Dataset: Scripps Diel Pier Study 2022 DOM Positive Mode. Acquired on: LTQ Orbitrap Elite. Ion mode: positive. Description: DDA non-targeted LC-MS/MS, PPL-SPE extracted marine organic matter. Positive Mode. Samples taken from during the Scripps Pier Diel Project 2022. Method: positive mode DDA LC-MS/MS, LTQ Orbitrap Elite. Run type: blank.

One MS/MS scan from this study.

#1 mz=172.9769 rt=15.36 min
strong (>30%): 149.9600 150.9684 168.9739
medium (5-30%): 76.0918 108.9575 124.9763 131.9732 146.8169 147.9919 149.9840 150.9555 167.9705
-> Reads as inorganic or metal-containing ion.
